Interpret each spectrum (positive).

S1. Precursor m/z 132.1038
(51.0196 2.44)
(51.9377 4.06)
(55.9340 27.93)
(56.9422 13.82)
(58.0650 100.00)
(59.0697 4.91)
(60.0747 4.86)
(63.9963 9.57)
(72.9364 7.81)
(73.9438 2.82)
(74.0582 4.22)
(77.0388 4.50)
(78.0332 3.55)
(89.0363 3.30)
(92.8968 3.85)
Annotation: Ion C6H14NO2+, likely [M+H]+ of C6H13NO2; structure open. (p = 0.82). Retention 6.5 min.
Fragment ions: m/z 58.0650 C3H8N+

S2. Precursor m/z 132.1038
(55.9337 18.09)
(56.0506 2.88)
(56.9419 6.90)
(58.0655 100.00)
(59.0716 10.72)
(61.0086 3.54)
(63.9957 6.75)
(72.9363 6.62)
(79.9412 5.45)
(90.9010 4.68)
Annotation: Ion C6H14NO2+, likely [M+H]+ of C6H13NO2; structure open. (p = 0.83). Retention 6.6 min.
Fragment ions: m/z 58.0655 C3H8N+

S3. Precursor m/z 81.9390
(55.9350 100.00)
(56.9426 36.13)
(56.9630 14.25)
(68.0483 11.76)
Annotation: Likely inorganic or metal-containing ion. A better scan would help confirm this. (p = 0.78). Retention 6.6 min.

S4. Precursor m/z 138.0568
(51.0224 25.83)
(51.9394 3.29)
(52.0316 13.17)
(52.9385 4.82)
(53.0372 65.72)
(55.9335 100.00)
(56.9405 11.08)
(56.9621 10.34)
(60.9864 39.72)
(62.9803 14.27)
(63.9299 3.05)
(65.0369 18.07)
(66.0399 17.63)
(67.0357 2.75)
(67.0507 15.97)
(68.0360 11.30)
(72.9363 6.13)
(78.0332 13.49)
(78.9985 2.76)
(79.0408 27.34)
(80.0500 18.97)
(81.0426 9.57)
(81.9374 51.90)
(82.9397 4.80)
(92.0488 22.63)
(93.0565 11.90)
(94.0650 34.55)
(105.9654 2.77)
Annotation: Small ions: 94.0650 C6H8N+, 80.0500 C5H6N+. Retention 6.6 min.

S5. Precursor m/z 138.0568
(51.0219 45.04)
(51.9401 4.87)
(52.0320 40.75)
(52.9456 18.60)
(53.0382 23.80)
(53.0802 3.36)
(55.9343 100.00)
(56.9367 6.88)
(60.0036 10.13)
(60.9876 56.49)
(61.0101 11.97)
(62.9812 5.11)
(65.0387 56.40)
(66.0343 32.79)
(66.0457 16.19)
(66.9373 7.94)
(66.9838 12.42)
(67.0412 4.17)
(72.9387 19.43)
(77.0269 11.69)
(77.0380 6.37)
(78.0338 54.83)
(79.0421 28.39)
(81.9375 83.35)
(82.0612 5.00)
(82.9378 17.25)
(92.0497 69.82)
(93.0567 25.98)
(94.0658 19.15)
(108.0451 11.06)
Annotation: Small ions: 94.0658 C6H8N+, 92.0497 C6H6N+, 78.0338 C5H4N+, 66.0343 C4H4N+, 65.0387 C5H5+. Retention 6.6 min.

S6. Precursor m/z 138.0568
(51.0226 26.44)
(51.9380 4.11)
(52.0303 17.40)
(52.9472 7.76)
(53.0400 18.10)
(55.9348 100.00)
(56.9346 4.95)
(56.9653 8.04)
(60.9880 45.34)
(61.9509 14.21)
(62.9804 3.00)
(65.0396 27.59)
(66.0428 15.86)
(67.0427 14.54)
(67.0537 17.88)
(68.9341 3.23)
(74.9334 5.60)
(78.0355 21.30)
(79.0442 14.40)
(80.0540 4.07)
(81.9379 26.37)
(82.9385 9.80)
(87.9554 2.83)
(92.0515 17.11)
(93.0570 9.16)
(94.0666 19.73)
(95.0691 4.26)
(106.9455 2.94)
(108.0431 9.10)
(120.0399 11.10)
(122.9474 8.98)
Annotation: Losses from the precursor: CO2 to 94.0666, CH2O2 to 92.0515, C2H4O2 to 78.0355. Small ions: 65.0396 C5H5+, 53.0400 C4H5+. Retention 6.7 min.

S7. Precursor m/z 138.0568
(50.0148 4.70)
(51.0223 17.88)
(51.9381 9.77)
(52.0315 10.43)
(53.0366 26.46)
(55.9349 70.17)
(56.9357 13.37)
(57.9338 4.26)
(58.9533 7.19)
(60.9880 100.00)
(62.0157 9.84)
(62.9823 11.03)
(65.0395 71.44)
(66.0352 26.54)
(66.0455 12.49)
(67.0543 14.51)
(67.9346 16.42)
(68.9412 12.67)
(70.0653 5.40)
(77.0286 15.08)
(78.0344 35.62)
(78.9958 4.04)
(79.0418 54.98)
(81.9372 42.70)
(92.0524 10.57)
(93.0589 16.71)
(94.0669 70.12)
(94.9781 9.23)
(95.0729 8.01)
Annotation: Losses from the precursor: CO2 to 94.0669, CH2O2 to 92.0524. Small ions: 78.0344 C5H4N+, 67.0543 C5H7+, 66.0352 C4H4N+, 65.0395 C5H5+. Retention 6.7 min.

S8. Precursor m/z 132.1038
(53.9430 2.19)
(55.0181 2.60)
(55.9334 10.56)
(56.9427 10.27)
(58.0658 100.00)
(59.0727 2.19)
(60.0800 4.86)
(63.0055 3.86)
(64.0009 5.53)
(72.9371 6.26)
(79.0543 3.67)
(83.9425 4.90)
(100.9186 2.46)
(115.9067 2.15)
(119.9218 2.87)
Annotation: Ion C6H14NO2+, likely [M+H]+ of C6H13NO2; structure open. (p = 0.81). Retention 6.7 min.
Fragment ions: m/z 60.0800 C3H10N+; m/z 58.0658 C3H8N+

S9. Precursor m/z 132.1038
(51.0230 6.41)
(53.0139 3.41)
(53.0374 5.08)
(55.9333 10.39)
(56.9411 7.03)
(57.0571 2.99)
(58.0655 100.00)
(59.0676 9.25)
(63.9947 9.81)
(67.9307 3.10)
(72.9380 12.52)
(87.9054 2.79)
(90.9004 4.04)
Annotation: Ion C6H14NO2+, likely [M+H]+ of C6H13NO2; structure open. (p = 0.82). Retention 6.7 min.
Fragment ions: m/z 58.0655 C3H8N+; m/z 53.0374 C4H5+; m/z 51.0230 C4H3+

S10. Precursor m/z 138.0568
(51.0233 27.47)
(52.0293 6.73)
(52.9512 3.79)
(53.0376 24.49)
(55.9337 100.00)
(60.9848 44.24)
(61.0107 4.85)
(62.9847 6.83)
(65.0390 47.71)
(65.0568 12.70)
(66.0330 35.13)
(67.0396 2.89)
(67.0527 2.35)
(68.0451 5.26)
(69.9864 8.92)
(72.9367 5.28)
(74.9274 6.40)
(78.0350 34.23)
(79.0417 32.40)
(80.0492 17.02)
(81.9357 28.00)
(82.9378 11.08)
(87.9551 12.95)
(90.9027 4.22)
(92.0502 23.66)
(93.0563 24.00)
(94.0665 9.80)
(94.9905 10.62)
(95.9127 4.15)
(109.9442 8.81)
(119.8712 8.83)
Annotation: Losses from the precursor: C2H4O2 to 78.0350. Small ions: 94.0665 C6H8N+, 92.0502 C6H6N+, 65.0390 C5H5+, 51.0233 C4H3+. Retention 6.7 min.

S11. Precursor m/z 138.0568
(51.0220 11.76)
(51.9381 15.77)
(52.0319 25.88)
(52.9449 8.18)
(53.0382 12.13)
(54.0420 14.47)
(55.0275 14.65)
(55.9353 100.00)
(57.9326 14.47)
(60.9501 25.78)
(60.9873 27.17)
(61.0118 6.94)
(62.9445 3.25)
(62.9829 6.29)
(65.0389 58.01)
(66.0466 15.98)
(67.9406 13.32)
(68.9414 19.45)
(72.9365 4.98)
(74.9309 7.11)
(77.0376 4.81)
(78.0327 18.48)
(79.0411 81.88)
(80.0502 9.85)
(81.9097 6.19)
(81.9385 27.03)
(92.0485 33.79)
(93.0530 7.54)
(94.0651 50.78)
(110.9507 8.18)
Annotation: Small ions: 94.0651 C6H8N+, 80.0502 C5H6N+, 65.0389 C5H5+. Retention 6.7 min.

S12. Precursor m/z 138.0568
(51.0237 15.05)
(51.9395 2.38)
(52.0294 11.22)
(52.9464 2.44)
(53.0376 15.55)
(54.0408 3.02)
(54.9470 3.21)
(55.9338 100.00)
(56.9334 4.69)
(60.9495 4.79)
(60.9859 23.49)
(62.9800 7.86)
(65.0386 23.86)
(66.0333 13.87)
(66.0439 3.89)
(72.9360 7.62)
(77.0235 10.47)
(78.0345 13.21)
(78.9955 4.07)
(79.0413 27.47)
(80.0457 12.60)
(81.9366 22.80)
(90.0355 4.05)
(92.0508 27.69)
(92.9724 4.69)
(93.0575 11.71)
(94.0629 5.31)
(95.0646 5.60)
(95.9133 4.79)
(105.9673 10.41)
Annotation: Losses from the precursor: CH2O2 to 92.0508. Small ions: 78.0345 C5H4N+, 65.0386 C5H5+, 51.0237 C4H3+. Retention 6.8 min.

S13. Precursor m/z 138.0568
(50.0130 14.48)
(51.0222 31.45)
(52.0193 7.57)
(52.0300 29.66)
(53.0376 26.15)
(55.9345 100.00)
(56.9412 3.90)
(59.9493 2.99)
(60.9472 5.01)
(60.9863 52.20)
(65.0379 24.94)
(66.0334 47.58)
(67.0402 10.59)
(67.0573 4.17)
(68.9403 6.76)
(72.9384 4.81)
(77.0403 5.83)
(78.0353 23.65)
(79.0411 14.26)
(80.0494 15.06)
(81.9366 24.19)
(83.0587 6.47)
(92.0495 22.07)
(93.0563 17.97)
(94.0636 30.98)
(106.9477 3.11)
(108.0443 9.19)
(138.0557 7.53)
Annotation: Losses from the precursor: C2H4O2 to 78.0353. Small ions: 92.0495 C6H6N+, 80.0494 C5H6N+, 52.0193 C3H2N+. Retention 6.8 min.

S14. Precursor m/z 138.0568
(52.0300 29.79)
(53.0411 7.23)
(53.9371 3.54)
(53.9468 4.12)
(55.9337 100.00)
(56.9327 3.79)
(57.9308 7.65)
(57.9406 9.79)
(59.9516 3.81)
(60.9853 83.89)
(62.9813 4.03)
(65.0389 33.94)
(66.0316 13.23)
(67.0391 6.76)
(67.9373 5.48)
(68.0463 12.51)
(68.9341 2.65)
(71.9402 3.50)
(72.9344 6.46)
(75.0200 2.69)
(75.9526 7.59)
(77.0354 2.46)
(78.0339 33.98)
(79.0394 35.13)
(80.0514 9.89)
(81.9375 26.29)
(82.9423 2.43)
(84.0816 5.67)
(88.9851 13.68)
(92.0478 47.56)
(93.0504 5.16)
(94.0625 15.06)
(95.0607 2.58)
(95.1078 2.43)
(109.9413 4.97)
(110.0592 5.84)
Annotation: Small ions: 78.0339 C5H4N+, 65.0389 C5H5+. Retention 6.8 min.

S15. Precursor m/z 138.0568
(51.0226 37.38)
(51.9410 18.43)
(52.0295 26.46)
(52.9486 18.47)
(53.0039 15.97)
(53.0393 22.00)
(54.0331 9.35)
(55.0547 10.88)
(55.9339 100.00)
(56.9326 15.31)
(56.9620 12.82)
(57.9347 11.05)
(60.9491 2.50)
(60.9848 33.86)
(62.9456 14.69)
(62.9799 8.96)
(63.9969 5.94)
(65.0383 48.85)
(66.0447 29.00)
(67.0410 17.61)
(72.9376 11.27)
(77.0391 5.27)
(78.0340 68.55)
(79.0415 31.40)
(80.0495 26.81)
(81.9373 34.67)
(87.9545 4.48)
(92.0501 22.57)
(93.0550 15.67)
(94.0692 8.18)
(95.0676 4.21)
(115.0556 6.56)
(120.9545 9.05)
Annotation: Small ions: 92.0501 C6H6N+, 80.0495 C5H6N+, 78.0340 C5H4N+, 77.0391 C6H5+, 55.0547 C4H7+, 53.0393 C4H5+. Retention 6.8 min.

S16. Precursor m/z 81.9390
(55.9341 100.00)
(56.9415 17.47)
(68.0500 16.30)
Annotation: Likely inorganic or metal-containing ion. (p = 0.80). Retention 6.8 min.

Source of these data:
Organism listed for the study: Marine sponges, algae and tunicates
Study design: The study prioritised one sponge extract containing a new alkaloid family.
Sample: method: UPLC-QTOF MS/MS, Agilent 6545; extract: n-BuOH partition of EtOH extract; material: marine sponge n-BuOH extract
Data set: Marine Specimens Lab
